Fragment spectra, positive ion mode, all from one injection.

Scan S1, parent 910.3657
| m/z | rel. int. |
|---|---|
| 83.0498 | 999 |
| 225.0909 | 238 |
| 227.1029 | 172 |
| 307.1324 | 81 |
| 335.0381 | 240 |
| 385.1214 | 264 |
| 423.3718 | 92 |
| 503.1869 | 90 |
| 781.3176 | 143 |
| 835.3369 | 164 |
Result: Neutral losses: C2H5NO2 to 835.3369. By mass alone: 83.0498 C5H7O+. tR 396 s.

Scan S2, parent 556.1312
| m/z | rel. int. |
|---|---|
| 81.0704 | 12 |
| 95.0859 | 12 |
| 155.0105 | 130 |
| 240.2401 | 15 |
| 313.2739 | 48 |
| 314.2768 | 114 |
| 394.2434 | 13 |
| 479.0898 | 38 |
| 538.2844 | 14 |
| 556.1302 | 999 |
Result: By mass alone: 95.0859 C7H11+, 81.0704 C6H9+. tR 447 s.

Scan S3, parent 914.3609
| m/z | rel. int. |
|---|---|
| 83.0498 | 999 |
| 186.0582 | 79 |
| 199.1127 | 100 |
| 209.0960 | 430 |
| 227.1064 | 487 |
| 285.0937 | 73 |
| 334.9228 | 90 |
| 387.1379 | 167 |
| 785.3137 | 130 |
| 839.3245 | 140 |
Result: By mass alone: 83.0498 C5H7O+. tR 348 s.

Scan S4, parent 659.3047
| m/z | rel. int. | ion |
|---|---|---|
| 55.0551 | 241 | C4H7+ |
| 69.0454 | 44 |  |
| 83.0498 | 999 | C5H7O+ |
| 84.0531 | 80 |  |
| 199.1120 | 29 |  |
| 499.2305 | 111 | C26H36NaO8+ |
| 542.2264 | 50 |  |
| 599.2836 | 419 | C31H44NaO10+ (loss of C2H4O2) |
| 628.2664 | 80 |  |
| 629.2758 | 39 |  |
Result: Tentative composition C33H48NaO12+. The call may need more than this one scan. Estimated probability 0.56. tR 486 s.
Chance of each structure for C33H48O12 [M+Na]+: CC=C(C)C(=O)OC1C(C)=C2C(C1OC(=O)CCCCCC)C(C)(OC(C)=O)CC(OC(=O)CCC)C1(O)C2OC(=O)C1(C)O (in silico), p=6%; CC=C(C)C(=O)OC1C(C)=C2C(C1OC(=O)CCCCCCC)C(C)(OC(C)=O)CC(OC(=O)CC)C1(O)C2OC(=O)C1(C)O, p=4%; CC=C(C)C(=O)OC1C(C)=C2C(C1OC(=O)CCCCC)C(C)(OC(C)=O)CC(OC(=O)CCC)C1(O)C2OC2OCOC21C, p=3%; not listed, p=87%

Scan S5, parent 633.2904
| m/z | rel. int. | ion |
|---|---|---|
| 55.0551 | 283 | C4H7+ |
| 83.0498 | 999 | C5H7O+ |
| 169.1013 | 117 | C13H13+ |
| 179.0856 | 89 | C14H11+ |
| 195.0804 | 82 | C14H11O+ |
| 197.0963 | 343 | C14H13O+ |
| 225.0911 | 468 | C15H13O2+ |
| 239.1069 | 85 | C16H15O2+ |
| 257.1172 | 177 | C16H17O3+ |
| 573.2698 | 104 | C31H41O10+ (loss of C2H4O2) |
Result: Tentative composition C33H45O12+. Estimated probability 0.60. tR 466 s.

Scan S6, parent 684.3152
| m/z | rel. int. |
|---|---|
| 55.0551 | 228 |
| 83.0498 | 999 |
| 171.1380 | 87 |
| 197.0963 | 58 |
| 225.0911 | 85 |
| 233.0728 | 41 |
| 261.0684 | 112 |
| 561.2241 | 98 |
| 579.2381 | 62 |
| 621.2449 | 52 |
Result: By mass alone: 83.0498 C5H7O+, 55.0551 C4H7+. tR 481 s.

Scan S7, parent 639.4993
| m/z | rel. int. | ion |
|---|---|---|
| 171.0142 | 77 |  |
| 269.2263 | 96 | C20H29+ |
| 287.2370 | 187 | C20H31O+ |
| 335.2579 | 219 | C21H35O3+ |
| 547.2614 | 172 |  |
| 547.4497 | 98 | C38H59O2+ (loss of C3H8O3) |
| 598.4153 | 127 |  |
| 607.2825 | 195 |  |
| 621.4872 | 126 | C41H65O4+ (loss of H2O) |
| 639.4991 | 999 | C41H67O5+ precursor |
Result: Ion C41H67O5+, likely [M+H]+ of C41H66O5; structure open. Estimated probability 0.95. tR 490 s.

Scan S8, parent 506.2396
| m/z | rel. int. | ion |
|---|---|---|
| 83.0497 | 105 | C5H7O+ |
| 107.0493 | 35 | C7H7O+ |
| 122.0603 | 189 |  |
| 122.0967 | 34 |  |
| 150.0916 | 145 | C9H12NO+ |
| 168.1022 | 27 | C9H14NO2+ |
| 406.1863 | 204 | C21H28NO7+ |
| 446.2167 | 101 | C24H32NO7+ (loss of C2H4O2) |
| 464.2279 | 25 | C24H34NO8+ (loss of C2H2O) |
| 506.2388 | 999 | C26H36NO9+ precursor |
Result: Tentative composition C26H36NO9+. A better scan would help confirm this. Estimated probability 0.87. tR 347 s.

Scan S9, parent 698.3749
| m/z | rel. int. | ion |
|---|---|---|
| 55.0551 | 241 | C4H7+ |
| 83.0498 | 999 | C5H7O+ |
| 199.1116 | 132 | C14H15O+ |
| 201.0906 | 54 | C13H13O2+ |
| 209.0964 | 55 | C15H13O+ |
| 217.1227 | 73 | C14H17O2+ |
| 227.1065 | 198 | C15H15O2+ |
| 245.1177 | 122 | C15H17O3+ |
| 259.1333 | 122 | C16H19O3+ |
| 575.2820 | 61 |  |
Result: Tentative composition C35H56NO13+. Estimated probability 0.58. tR 472 s.
Chance of each structure for C35H52O13 [M+NH4]+: CC=C(C)C(=O)OC1C(C)=C2C(C1OC(=O)CCCCC)C(C)(OC(C)=O)CC(OC(=O)CCC)C1(O)C2OC2OC(OCC)OC21C, p=15%; CC=C(C)C(=O)OC1C(C)OC(OC(C)(C)C2(O)CCC3(C)CCC(O)C(COC(C)=O)=C3C2O)C(OC(=O)C(C)=CC)C1OC(C)=O, p=3%; not listed, p=82%

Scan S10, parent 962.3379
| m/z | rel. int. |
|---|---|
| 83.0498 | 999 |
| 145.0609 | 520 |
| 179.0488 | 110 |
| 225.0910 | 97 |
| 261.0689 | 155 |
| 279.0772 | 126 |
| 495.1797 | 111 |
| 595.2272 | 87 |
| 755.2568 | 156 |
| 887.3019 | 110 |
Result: By mass alone: 145.0609 C5H9N2O3+, 83.0498 C5H7O+. tR 367 s.

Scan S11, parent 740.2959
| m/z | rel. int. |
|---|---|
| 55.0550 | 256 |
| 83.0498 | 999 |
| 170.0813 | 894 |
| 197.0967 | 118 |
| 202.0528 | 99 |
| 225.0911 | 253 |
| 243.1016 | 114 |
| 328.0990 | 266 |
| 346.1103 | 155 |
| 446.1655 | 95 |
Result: By mass alone: 83.0498 C5H7O+, 55.0550 C4H7+. tR 390 s.

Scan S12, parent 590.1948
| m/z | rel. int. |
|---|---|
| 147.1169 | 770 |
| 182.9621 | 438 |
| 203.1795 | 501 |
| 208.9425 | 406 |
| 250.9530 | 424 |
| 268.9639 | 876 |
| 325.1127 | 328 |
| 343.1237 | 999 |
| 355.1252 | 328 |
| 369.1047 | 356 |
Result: By mass alone: 147.1169 C11H15+. tR 358 s.

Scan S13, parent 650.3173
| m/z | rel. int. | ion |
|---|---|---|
| 55.0551 | 278 | C4H7+ |
| 83.0498 | 999 | C5H7O+ |
| 169.1008 | 64 | C13H13+ |
| 197.0961 | 124 | C14H13O+ |
| 215.1065 | 48 | C14H15O2+ |
| 225.0911 | 274 | C15H13O2+ |
| 243.1016 | 135 | C15H15O3+ |
| 303.1221 | 46 | C17H19O5+ |
| 605.2585 | 32 |  |
| 650.3147 | 61 | C33H48NO12+ precursor |
Result: Ion C33H48NO12+, likely [M+NH4]+ of C33H44O12; structure open. Estimated probability 0.90. tR 476 s.

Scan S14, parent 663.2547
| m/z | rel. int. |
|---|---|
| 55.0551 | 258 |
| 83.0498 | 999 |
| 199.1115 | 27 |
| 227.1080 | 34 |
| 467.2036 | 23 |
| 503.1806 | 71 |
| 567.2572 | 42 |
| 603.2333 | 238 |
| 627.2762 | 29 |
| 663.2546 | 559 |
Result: Neutral losses: C2H4O2 to 603.2333. By mass alone: 83.0498 C5H7O+, 55.0551 C4H7+. Ranked ion formulas (unconfirmed): C35H39N2O11+ (89% of fragment height). tR 486 s.

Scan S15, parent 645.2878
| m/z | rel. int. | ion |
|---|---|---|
| 55.0551 | 151 | C4H7+ |
| 83.0498 | 608 | C5H7O+ |
| 112.0761 | 37 |  |
| 158.0814 | 57 |  |
| 227.1067 | 35 | C15H15O2+ |
| 245.1175 | 40 | C15H17O3+ |
| 385.1609 | 35 | C20H26NaO6+ |
| 485.2138 | 156 | C25H34NaO8+ |
| 585.2665 | 619 | C30H42NaO10+ (loss of C2H4O2) |
| 645.2881 | 999 | C32H46NaO12+ precursor |
Result: Tentative composition C32H46NaO12+. Estimated probability 0.87. tR 471 s.
Chance of each structure for C32H46O12 [M+Na]+: thapsigargicin, CC=C(C)C(=O)OC1C(C)=C2C(C1OC(=O)CCCCC)C(C)(OC(C)=O)CC(OC(=O)CCC)C1(O)C2OC(=O)C1(C)O, p=17%; not listed, p=83%

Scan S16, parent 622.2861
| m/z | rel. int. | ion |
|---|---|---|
| 55.0551 | 265 | C4H7+ |
| 83.0498 | 999 | C5H7O+ |
| 167.0855 | 36 |  |
| 169.1013 | 79 | C13H13+ |
| 197.0962 | 143 | C14H13O+ |
| 213.0911 | 36 |  |
| 215.1066 | 56 | C14H15O2+ |
| 225.0910 | 249 | C15H13O2+ |
| 243.1017 | 126 | C15H15O3+ |
| 303.1227 | 38 |  |
Result: Tentative composition C31H44NO12+. Estimated probability 0.70. tR 476 s.

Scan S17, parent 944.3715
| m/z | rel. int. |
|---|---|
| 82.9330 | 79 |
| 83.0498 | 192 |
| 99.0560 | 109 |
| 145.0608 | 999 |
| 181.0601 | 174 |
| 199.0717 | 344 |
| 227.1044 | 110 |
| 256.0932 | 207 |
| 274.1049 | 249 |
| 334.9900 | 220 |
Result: By mass alone: 145.0608 C5H9N2O3+, 99.0560 C4H7N2O+, 83.0498 C5H7O+. tR 367 s.

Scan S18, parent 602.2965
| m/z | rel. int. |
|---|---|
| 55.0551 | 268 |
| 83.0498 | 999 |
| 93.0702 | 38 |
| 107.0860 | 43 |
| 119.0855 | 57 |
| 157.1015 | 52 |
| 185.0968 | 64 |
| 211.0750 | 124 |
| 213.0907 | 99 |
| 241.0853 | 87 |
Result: Ranked ion formulas (unconfirmed): C32H44NO10+ (85% of fragment height); C33H48NO5S2+ (85% of fragment height); C27H49NNaO10S+ (85% of fragment height). Assuming C32H44NO10+: main product ions: 241.0853 C15H13O3+, 213.0907 C14H13O2+, 211.0750 C14H11O2+, 185.0968 C13H13O+, 157.1015 C12H13+, 119.0855 C9H11+, 107.0860 C8H11+, 83.0498 C5H7O+, 55.0551 C4H7+. tR 480 s.

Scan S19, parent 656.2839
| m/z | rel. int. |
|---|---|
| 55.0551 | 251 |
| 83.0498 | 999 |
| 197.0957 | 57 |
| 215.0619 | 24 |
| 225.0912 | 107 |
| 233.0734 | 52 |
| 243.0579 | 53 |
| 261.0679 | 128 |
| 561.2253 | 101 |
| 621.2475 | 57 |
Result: By mass alone: 83.0498 C5H7O+, 55.0551 C4H7+. Ranked ion formulas (unconfirmed): C31H47NO12P+ (100% of fragment height). tR 482 s.

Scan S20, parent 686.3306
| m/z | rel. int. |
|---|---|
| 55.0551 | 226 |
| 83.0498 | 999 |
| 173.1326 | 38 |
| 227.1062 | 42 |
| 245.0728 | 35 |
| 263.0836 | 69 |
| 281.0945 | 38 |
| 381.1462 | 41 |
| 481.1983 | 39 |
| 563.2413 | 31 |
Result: By mass alone: 83.0498 C5H7O+, 55.0551 C4H7+. tR 487 s.

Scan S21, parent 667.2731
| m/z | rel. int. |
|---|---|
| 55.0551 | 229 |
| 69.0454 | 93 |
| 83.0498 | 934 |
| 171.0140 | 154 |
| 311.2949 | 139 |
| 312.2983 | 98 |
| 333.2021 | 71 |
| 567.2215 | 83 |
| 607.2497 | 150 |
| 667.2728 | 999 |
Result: By mass alone: 83.0498 C5H7O+, 69.0454 C3H5N2+, 55.0551 C4H7+. tR 496 s.

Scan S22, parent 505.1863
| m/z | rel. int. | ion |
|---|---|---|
| 103.0546 | 44 | C8H7+ |
| 119.0494 | 28 |  |
| 131.0493 | 999 | C9H7O+ |
| 133.0649 | 23 |  |
| 147.0442 | 619 | C9H7O2+ |
| 161.0597 | 69 | C10H9O2+ |
| 163.0755 | 354 | C10H11O2+ |
| 179.0704 | 100 | C10H11O3+ |
| 291.1023 | 42 | C19H15O3+ |
| 309.1115 | 35 |  |
Result: Tentative composition C29H29O8+. Another ion of the same compound would help confirm this. Estimated probability 0.83. tR 442 s.

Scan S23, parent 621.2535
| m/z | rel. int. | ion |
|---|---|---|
| 55.0551 | 312 | C4H7+ |
| 83.0498 | 999 | C5H7O+ |
| 167.0855 | 119 | C13H11+ |
| 169.1013 | 184 | C13H13+ |
| 179.0855 | 97 | C14H11+ |
| 197.0962 | 284 | C14H13O+ |
| 215.1066 | 108 | C14H15O2+ |
| 225.0911 | 412 | C15H13O2+ |
| 243.1015 | 243 | C15H15O3+ |
| 303.1225 | 73 | C17H19O5+ |
Result: Ion C31H41O13+, likely [M+H]+ of C31H40O13; structure open. Estimated probability 0.78. tR 462 s.

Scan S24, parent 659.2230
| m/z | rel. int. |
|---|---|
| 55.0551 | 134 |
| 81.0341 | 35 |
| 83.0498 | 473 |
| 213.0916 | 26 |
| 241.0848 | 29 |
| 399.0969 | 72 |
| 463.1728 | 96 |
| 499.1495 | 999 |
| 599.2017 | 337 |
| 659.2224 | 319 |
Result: Neutral losses: C2H4O2 to 599.2017. By mass alone: 83.0498 C5H7O+, 55.0551 C4H7+. Ranked ion formulas (unconfirmed): C35H35N2O11+ (91% of fragment height). tR 479 s.

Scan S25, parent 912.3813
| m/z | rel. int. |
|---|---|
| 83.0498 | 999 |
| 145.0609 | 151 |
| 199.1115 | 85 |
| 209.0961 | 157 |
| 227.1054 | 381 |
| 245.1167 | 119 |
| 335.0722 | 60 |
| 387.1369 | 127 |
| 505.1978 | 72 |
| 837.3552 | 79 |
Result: By mass alone: 145.0609 C5H9N2O3+, 83.0498 C5H7O+. tR 399 s.

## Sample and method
Species: Arnoglossum plantagineum
Mass spectrometer: Orbitrap Fusion
Study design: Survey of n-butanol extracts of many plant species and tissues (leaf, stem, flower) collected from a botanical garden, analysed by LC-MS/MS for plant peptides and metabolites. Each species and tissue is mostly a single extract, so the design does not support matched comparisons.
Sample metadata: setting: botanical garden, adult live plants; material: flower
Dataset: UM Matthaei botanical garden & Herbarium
Tags: Plant peptides
Repository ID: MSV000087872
